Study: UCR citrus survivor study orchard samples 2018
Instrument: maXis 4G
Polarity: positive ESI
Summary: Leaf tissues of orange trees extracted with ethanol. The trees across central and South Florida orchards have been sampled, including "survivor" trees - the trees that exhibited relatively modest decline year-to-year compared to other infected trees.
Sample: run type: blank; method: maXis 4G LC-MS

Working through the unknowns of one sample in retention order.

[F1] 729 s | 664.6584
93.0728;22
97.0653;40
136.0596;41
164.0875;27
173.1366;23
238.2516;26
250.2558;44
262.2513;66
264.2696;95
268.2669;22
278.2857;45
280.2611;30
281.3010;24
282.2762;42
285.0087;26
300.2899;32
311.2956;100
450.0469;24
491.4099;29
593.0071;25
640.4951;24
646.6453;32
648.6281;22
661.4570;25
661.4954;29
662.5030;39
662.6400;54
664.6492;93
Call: Losses from the precursor: H2O to 646.6453. By mass alone: 97.0653 C6H9O+. No confident formula. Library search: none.

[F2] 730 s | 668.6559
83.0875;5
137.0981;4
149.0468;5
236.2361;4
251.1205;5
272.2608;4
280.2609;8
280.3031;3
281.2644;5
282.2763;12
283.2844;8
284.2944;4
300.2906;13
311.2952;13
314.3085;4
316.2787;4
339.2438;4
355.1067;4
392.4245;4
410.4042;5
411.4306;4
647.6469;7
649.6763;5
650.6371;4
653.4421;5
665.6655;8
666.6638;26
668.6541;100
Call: Ion formula probably C42H86NO4+.

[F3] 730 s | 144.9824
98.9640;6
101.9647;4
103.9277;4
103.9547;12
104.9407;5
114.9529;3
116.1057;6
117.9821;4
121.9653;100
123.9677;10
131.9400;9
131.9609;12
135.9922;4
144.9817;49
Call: Reads as inorganic or metal-containing ion. Estimated probability 0.80.

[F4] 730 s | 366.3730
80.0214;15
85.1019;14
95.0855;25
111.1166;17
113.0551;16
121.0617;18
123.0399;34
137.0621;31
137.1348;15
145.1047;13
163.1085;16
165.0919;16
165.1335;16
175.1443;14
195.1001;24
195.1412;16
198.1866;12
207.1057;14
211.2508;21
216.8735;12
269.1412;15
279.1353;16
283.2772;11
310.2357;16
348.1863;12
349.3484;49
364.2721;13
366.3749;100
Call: Ion formula C24H48NO+; adduct and structure open. This scan alone may not settle the call. Some main peaks are unassigned, so the spectrum may be mixed.

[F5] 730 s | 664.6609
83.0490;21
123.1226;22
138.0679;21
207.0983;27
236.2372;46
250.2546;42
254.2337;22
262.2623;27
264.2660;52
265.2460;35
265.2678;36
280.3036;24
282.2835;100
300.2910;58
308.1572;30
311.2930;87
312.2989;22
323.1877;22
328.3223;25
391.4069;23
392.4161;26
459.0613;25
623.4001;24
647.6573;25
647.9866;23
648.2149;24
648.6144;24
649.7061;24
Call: Ion formula probably C43H86NO3+.

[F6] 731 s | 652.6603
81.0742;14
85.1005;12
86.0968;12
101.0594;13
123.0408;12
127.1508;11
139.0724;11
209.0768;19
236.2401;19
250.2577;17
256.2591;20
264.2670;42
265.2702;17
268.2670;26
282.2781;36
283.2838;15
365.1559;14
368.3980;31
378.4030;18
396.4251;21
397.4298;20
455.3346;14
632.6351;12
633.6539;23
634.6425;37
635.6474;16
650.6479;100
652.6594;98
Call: By mass alone: 86.0968 C5H12N+, 85.1005 C6H13+. No confident formula. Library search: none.

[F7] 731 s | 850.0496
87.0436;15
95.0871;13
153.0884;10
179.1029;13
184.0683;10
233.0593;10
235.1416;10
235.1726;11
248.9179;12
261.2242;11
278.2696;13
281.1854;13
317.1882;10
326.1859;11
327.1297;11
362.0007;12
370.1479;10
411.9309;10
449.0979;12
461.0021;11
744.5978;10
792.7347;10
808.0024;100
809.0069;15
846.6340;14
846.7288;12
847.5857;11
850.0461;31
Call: Losses from the precursor: C3H6 to 808.0024. By mass alone: 87.0436 C4H7O2+. No confident formula. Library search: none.

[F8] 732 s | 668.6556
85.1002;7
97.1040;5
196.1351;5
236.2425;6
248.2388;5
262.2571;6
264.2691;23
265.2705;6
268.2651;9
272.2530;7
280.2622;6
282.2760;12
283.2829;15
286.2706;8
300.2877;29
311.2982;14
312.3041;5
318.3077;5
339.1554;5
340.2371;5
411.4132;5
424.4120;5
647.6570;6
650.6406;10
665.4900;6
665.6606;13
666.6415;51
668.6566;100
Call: Ion formula C42H86NO4+; adduct and structure open.

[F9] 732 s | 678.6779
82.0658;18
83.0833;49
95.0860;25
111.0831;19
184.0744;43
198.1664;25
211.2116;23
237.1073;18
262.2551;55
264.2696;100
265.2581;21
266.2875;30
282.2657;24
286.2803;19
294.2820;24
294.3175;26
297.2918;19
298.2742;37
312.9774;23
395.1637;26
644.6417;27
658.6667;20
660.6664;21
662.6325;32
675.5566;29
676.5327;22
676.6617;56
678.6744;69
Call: Losses from the precursor: H2O to 660.6664. By mass alone: 95.0860 C7H11+, 82.0658 C5H8N+. No confident formula. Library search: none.

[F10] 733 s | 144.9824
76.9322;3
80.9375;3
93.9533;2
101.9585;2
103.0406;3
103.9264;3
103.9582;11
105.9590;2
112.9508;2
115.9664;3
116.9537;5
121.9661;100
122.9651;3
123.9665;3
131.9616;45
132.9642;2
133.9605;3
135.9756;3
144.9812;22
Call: Reads as inorganic or metal-containing ion. Estimated probability 0.80.

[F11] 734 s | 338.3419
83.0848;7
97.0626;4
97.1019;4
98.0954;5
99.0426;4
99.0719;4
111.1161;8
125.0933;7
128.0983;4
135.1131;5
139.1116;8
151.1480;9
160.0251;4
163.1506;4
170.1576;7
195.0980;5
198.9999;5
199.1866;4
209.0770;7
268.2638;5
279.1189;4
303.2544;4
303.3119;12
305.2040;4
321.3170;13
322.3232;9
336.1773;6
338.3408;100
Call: Ion formula probably C22H44NO+.

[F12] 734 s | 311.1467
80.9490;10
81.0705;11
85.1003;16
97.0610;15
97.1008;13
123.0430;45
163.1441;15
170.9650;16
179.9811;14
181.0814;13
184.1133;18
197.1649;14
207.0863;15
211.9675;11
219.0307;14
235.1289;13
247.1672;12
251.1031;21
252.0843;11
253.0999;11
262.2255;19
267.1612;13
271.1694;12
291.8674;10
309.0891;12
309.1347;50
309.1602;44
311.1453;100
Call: By mass alone: 163.1441 C7H19N2O2+, 97.1008 C7H13+, 85.1003 C6H13+, 81.0705 C6H9+. No confident formula. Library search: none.

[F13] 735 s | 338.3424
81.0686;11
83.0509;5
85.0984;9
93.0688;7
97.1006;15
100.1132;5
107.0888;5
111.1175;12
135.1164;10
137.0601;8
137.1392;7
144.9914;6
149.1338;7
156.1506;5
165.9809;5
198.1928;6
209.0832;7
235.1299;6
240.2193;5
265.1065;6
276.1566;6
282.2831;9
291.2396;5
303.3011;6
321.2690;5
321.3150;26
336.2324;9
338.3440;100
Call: Losses from the precursor: NH3 to 321.3150. By mass alone: 135.1164 C10H15+, 111.1175 C8H15+, 97.1006 C7H13+. Tentative formulas, best first: C22H44NO+ 0.46. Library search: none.

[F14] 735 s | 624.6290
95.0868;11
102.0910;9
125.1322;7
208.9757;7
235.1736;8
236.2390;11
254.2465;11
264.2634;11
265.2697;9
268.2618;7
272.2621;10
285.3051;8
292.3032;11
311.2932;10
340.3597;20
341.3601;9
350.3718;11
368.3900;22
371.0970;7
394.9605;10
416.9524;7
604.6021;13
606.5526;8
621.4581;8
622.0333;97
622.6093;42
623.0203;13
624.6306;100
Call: Ion formula probably C40H82NO3+.

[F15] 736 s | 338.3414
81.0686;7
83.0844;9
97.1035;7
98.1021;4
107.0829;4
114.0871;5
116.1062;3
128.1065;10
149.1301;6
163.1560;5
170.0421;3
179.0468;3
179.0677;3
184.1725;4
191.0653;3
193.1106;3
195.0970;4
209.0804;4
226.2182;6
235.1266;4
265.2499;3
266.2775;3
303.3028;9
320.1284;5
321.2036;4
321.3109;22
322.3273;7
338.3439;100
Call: Losses from the precursor: H2O + NH3 to 303.3028. No confident formula. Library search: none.
